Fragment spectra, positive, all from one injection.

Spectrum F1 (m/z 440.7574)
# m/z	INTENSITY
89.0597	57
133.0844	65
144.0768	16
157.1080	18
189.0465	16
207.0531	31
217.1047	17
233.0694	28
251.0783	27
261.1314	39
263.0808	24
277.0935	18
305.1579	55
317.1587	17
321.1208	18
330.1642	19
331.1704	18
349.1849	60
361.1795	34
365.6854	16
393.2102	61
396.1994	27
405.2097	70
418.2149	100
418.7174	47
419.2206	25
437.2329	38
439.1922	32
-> Fragments with one fitting formula: 157.1080 C6H13N4O+, 89.0597 C4H9O2+. Elutes at 215 s.

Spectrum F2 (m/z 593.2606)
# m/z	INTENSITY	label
180.1011	2
308.1261	100	C17H19NNaO3+
309.1294	19
326.1364	13	C17H21NNaO4+
-> Ion formula C34H38N2NaO6+; adduct and structure open. This scan alone may not settle the call. (p = 0.92). Elutes at 330 s.

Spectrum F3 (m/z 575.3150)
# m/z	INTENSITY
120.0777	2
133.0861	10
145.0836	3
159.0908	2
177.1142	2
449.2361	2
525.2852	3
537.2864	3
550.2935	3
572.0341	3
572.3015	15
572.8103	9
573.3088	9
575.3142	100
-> Fragments with one fitting formula: 159.0908 C10H11N2+, 133.0861 C6H13O3+. Elutes at 233 s.

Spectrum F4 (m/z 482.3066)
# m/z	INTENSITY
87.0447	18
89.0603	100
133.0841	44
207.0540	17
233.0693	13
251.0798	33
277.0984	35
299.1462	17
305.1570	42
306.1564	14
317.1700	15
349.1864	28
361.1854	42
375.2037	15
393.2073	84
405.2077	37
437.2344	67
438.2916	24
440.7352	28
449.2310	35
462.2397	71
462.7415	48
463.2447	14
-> Fragments with one fitting formula: 89.0603 C4H9O2+, 87.0447 C4H7O2+. Elutes at 222 s.

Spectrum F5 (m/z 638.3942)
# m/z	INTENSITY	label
89.0616	31
133.0863	100	C6H13O3+
145.0843	13
177.1125	30	C8H17O4+
201.1264	12	C14H17O+
233.1417	12	C14H19NO2+•
569.3080	13
602.0192	29
621.3660	13	C27H57O15+ (NH3 lost)
-> Ion C27H60NO15+, likely [M+NH4]+ of C27H56O15; structure open. Class: Glycerolipids. This scan alone may not settle the call. (p = 0.82). Elutes at 197 s.
Structure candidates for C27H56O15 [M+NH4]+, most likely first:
  OCCOCCOCCOCCOCCOCCOCCOCCOCCOCCOCCOCOCCOCCO, p=0.09
  OCCOCCOCCOCCOCCOCCOCC(O)COCCOCCOCCOCCOCCOCCO (in silico), p=0.08
  none of these, p=0.83

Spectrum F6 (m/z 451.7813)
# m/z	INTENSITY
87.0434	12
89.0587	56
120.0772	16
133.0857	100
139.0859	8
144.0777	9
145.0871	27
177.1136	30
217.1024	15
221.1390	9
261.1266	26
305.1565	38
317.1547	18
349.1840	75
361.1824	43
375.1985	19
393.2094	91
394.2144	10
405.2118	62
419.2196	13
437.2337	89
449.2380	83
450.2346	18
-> Fragments with one fitting formula: 89.0587 C4H9O2+, 87.0434 C4H7O2+. Elutes at 218 s.

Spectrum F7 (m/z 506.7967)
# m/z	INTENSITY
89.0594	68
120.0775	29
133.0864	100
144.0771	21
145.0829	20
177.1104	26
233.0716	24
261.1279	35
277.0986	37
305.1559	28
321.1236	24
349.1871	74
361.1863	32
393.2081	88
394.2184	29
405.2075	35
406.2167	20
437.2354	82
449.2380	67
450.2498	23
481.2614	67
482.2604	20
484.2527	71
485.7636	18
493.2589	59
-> Fragments with one fitting formula: 133.0864 C6H13O3+, 89.0594 C4H9O2+. Elutes at 224 s.

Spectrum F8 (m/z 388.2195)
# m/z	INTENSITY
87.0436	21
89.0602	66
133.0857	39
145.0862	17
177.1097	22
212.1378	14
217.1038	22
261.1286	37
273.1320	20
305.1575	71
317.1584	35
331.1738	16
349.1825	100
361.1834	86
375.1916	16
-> Fragments with one fitting formula: 145.0862 C7H13O3+, 89.0602 C4H9O2+, 87.0436 C4H7O2+. Elutes at 208 s.

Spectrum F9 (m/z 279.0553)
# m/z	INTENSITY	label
133.0395	18	C7H5N2O+ (C4H6N2O2S lost)
149.0247	5
165.0113	5	C7H5N2OS+ (C4H6N2O2 lost)
205.0577	10
206.0407	7
217.0523	7
233.0489	81	C10H9N4OS+ (CH2O2 lost)
234.0512	10
261.0431	100	C11H9N4O2S+ (H2O lost)
262.0500	16
-> Ion C11H11N4O3S+, likely [M+H]+ of C11H10N4O3S; structure open. (p = 0.71). Elutes at 244 s.

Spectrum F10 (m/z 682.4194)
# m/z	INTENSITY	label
89.0600	22	C4H9O2+
133.0865	100	C6H13O3+
177.1129	47	C8H17O4+
178.1133	22
221.1422	31	C13H19NO2+•
233.1371	27	C11H21O5+
622.0261	28
665.3937	62	C29H61O16+ (NH3 lost)
-> Best ion formula, uncertain: C29H64NO16+. (p = 0.80). Elutes at 202 s.

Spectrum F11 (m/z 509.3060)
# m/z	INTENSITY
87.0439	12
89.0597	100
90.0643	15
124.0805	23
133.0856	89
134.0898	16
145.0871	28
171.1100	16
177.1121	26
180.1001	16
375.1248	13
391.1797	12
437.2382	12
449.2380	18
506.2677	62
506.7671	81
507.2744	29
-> Fragments with one fitting formula: 89.0597 C4H9O2+, 87.0439 C4H7O2+. Elutes at 227 s.

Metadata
Sample origin: Homo sapiens
Acquired on: impact
Sample metadata: clinical group: Crohn's disease; treatment: surgery (ileocolonic resection or colectomy); material: feces
Title: SEED Grants - IBD Fecal
Accession: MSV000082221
